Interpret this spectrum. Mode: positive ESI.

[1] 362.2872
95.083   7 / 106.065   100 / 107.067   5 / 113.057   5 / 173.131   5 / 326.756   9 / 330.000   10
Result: Fragments with one fitting formula: 173.131 C13H17+, 106.065 C7H8N+. No confident formula. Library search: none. tR 12.7 min.

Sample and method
Instrument: maXis
Run type: pooled QC
Title: CalTech murine model autism study
